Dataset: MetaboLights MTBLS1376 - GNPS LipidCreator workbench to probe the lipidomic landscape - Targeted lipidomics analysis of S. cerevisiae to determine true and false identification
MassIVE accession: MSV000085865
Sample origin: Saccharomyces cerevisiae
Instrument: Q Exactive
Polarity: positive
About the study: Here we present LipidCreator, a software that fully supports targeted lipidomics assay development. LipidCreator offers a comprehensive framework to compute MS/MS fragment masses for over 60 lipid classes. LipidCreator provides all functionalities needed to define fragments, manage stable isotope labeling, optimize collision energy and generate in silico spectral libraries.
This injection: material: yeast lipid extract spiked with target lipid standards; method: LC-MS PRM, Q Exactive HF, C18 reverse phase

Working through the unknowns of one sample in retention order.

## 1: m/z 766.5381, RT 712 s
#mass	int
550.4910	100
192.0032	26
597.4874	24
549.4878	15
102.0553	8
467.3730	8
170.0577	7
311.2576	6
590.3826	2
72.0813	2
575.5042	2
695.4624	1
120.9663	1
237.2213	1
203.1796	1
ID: Best ion formula, uncertain: C43H77NO8P+.

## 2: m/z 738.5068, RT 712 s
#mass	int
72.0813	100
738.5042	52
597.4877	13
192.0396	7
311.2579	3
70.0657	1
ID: Probably PE 36:5, C41H72NO8P, as [M+H]+. Estimated probability 0.71.
Fragment ions: 72.0813 = C4H10N+; 597.4877 = C39H65O4+; 738.5042 = C41H73NO8P+ (precursor)

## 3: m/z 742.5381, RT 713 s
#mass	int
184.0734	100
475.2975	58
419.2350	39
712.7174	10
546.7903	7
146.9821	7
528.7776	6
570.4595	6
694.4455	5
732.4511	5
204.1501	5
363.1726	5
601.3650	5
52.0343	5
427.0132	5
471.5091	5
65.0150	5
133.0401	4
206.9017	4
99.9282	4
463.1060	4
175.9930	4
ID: C41H77NO8P+; most likely C41H76NO8P as [M+H]+. No structure assigned. Likely class: Glycerophospholipids. Estimated probability 0.79.
Fragment ions: 363.1726 = C20H28O4P+

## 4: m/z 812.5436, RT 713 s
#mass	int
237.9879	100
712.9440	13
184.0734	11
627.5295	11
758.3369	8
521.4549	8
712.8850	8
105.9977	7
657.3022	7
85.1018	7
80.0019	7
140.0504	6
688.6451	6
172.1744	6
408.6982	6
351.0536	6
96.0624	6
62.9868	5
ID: Probably PS 38:4, C44H78NO10P, as [M+H]+. Estimated probability 0.74.
Fragment ions: 85.1018 = C6H13+; 140.0504 = C10H6N+; 237.9879 = C6H7O8P+•

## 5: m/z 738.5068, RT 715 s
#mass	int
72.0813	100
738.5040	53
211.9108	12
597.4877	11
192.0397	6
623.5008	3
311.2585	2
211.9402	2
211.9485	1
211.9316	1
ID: Probably PE 36:5, C41H72NO8P, as [M+H]+. Estimated probability 0.70.
Fragment ions: 72.0813 = C4H10N+; 597.4877 = C39H65O4+; 738.5040 = C41H73NO8P+ (precursor)

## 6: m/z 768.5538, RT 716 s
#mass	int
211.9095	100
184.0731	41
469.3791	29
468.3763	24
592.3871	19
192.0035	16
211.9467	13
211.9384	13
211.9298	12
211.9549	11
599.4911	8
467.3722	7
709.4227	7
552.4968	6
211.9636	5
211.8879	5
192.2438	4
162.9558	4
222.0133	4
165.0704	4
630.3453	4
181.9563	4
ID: Best ion formula, uncertain: C43H79NO8P+. Some main peaks are unassigned, so the spectrum may be mixed.

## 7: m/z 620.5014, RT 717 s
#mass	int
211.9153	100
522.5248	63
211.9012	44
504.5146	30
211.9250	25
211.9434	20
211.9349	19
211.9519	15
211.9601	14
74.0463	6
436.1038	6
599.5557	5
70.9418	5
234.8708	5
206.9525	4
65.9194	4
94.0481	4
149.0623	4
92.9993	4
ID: Ion formula C34H71NO6P+; adduct and structure open. Some main peaks are unassigned, so the spectrum may be mixed.

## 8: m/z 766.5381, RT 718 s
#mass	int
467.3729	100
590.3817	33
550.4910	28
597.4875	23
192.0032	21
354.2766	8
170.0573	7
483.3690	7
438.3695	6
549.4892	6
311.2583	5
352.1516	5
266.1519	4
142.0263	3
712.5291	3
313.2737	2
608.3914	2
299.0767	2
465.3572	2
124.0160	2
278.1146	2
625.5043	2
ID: C43H77NO8P+; most likely C43H76NO8P as [M+H]+. No structure assigned. Likely class: Glycerophospholipids. Estimated probability 0.96.
Ranked candidates for C43H76NO8P [M+H]+: CCC=CCC=CCC=CCC=CCC=CCCCC(=O)OC(COC(=O)CCCCCCCCCCCCCCC)COP(=O)(O)OCCN(C)C (4%); CCCCCC=CCC=CCC=CCC=CCCCC(=O)OCC(COP(=O)(O)OCCN(C)C)OC(=O)CCCCCCCC=CCCCCCC (3%); CCC=CCC=CCC=CCC=CCCCCC(=O)OC(COC(=O)CCCCCCCC=CCCCCCCCC)COP(=O)(O)OCCN(C)C (3%); something else (90%)
Fragment ions: 170.0573 = C4H13NO4P+; 311.2583 = C19H35O3+; 352.1516 = C14H27NO7P+; 354.2766 = C17H41NO4P+; 467.3729 = C28H51O5+; 549.4892 = C35H65O4+; 590.3817 = C30H57NO8P+

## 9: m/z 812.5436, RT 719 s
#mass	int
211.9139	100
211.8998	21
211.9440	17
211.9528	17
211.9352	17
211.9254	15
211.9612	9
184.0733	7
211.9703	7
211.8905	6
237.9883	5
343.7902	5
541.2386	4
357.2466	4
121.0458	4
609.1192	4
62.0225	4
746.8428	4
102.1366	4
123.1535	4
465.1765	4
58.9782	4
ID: Best ion formula, uncertain: C44H79NO10P+. This scan alone may not settle the call. Some main peaks are unassigned, so the spectrum may be mixed.

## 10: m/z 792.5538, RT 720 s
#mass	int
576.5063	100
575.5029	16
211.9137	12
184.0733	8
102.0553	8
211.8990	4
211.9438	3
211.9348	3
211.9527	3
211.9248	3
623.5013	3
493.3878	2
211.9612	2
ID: Best ion formula, uncertain: C45H79NO8P+.

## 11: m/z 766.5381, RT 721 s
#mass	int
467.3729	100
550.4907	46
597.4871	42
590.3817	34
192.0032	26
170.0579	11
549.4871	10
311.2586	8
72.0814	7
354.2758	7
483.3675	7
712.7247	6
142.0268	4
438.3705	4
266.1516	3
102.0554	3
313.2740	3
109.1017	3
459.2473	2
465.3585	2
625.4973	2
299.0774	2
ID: C43H77NO8P+; most likely C43H76NO8P as [M+H]+. No structure assigned. Likely class: Glycerophospholipids. Estimated probability 0.96.
Ranked candidates for C43H76NO8P [M+H]+: CCC=CCC=CCC=CCC=CCC=CCCCC(=O)OC(COC(=O)CCCCCCCCCCCCCCC)COP(=O)(O)OCCN(C)C (4%); CCCCCC=CCC=CCC=CCC=CCCCC(=O)OCC(COP(=O)(O)OCCN(C)C)OC(=O)CCCCCCCC=CCCCCCC (3%); CCC=CCC=CCC=CCC=CCCCCC(=O)OC(COC(=O)CCCCCCCC=CCCCCCCCC)COP(=O)(O)OCCN(C)C (3%); something else (90%)
Fragment ions: 72.0814 = C4H10N+; 142.0268 = C2H9NO4P+; 170.0579 = C4H13NO4P+; 311.2586 = C19H35O3+; 467.3729 = C28H51O5+; 549.4871 = C35H65O4+; 590.3817 = C30H57NO8P+

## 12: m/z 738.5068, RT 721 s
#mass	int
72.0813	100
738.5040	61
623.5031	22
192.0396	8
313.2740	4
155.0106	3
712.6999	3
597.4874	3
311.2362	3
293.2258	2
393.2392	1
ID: Tentatively the lipid PE 36:5 (C41H72NO8P, [M+H]+). Estimated probability 0.70.
Fragment ions: 72.0813 = C4H10N+; 623.5031 = C37H70NO4P+•; 738.5040 = C41H73NO8P+ (precursor)

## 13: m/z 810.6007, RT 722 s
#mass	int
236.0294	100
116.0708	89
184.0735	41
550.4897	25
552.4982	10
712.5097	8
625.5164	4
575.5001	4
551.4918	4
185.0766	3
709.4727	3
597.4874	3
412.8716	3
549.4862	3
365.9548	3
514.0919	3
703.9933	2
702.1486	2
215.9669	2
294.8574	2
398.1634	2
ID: Ion formula C46H85NO8P+; adduct and structure open. Likely class: Glycerophospholipids. Estimated probability 0.96.
Fragment ions: 116.0708 = C5H10NO2+; 552.4982 = C34H66NO4+; 625.5164 = C34H74O7P+

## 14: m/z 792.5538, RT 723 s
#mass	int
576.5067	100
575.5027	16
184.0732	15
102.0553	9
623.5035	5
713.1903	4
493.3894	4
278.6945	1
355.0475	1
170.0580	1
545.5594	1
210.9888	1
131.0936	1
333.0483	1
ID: Best ion formula, uncertain: C45H79NO8P+.

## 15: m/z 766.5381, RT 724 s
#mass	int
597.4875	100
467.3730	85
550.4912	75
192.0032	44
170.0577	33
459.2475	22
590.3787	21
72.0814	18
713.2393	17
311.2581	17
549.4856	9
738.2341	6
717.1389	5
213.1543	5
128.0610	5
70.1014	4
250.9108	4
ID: C43H77NO8P+; most likely C43H76NO8P as [M+H]+. No structure assigned. Likely class: Glycerophospholipids. Estimated probability 0.94.
Ranked candidates for C43H76NO8P [M+H]+: CCC=CCC=CCC=CCC=CCC=CCCCC(=O)OC(COC(=O)CCCCCCCCCCCCCCC)COP(=O)(O)OCCN(C)C (4%); CCCCCC=CCC=CCC=CCC=CCCCC(=O)OCC(COP(=O)(O)OCCN(C)C)OC(=O)CCCCCCCC=CCCCCCC (3%); CCC=CCC=CCC=CCC=CCCCCC(=O)OC(COC(=O)CCCCCCCC=CCCCCCCCC)COP(=O)(O)OCCN(C)C (3%); something else (90%)
Fragment ions: 72.0814 = C4H10N+; 170.0577 = C4H13NO4P+; 311.2581 = C19H35O3+; 467.3730 = C28H51O5+

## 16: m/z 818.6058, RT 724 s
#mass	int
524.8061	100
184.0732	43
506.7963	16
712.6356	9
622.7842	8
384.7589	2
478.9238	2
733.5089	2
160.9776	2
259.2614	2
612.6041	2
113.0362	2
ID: Best ion formula, uncertain: C48H85NO7P+. This scan alone may not settle the call. Some main peaks are unassigned, so the spectrum may be mixed.

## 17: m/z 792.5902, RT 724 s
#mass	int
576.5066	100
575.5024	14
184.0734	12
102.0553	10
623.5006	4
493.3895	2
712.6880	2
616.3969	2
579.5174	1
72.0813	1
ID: Best ion formula, uncertain: C46H83NO7P+.

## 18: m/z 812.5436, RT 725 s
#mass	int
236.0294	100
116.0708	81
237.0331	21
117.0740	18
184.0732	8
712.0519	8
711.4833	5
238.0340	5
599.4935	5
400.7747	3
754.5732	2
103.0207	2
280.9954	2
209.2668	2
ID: Tentatively the lipid PS 38:4 (C44H78NO10P, [M+H]+). This scan alone may not settle the call. Estimated probability 0.69.
Fragment ions: 116.0708 = C5H10NO2+

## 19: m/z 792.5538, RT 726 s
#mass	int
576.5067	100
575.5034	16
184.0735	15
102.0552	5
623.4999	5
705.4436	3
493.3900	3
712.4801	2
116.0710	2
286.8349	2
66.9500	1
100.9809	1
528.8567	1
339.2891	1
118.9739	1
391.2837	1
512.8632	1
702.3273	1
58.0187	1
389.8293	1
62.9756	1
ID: Best ion formula, uncertain: C45H79NO8P+.

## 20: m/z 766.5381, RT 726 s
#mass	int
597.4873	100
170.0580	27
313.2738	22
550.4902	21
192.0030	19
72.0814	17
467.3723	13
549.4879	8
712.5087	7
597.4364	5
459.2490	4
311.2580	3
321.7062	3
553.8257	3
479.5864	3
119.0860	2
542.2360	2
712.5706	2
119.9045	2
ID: Tentatively CCC=CCC=CCC=CCC=CCC=CCCCC(=O)OCC(COP(=O)(O)OCCN(C)C)OC(=O)CCCCCCCCCCCCCCC or a related isomer (C43H76NO8P, [M+H]+). Likely class: Glycerophospholipids. Estimated probability 0.53.
Ranked candidates for C43H76NO8P [M+H]+: CCC=CCC=CCC=CCC=CCC=CCCCC(=O)OCC(COP(=O)(O)OCCN(C)C)OC(=O)CCCCCCCCCCCCCCC (19%); CCC=CCC=CCC=CCC=CCC=CCCCC(=O)OC(COC(=O)CCCCCCCCCCCCCCC)COP(=O)(O)OCCN(C)C (17%); CCCCCC=CCC=CCC=CCCCCC(=O)OC(COC(=O)CCCCCCCC=CCC=CCCCCC)COP(=O)(O)OCCN(C)C (10%); CCCCC=CCCCCCCCC(=O)OC(COC(=O)CCCCCC=CCC=CCC=CCC=CCCCCC)COP(=O)(O)OCCN(C)C (4%); CCCCC=CCCCCCCCC(=O)OCC(COP(=O)(O)OCCN(C)C)OC(=O)CCCCCC=CCC=CCC=CCC=CCCCCC (3%); something else (47%)
Fragment ions: 72.0814 = C4H10N+; 170.0580 = C4H13NO4P+; 313.2738 = C19H37O3+; 467.3723 = C28H51O5+; 549.4879 = C35H65O4+; 712.5087 = C43H71NO5P+ (loss of 3 H2O)

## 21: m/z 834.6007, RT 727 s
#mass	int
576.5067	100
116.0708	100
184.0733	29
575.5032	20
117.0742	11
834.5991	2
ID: Ion formula C48H85NO8P+; adduct and structure open. Likely class: Glycerophospholipids. Estimated probability 0.98.
Fragment ions: 116.0708 = C5H10NO2+; 575.5032 = C37H67O4+; 834.5991 = C48H85NO8P+ (precursor)

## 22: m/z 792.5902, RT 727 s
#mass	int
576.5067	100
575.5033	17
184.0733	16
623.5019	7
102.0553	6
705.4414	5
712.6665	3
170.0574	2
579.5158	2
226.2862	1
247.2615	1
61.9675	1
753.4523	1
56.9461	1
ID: Best ion formula, uncertain: C46H83NO7P+. This scan alone may not settle the call.
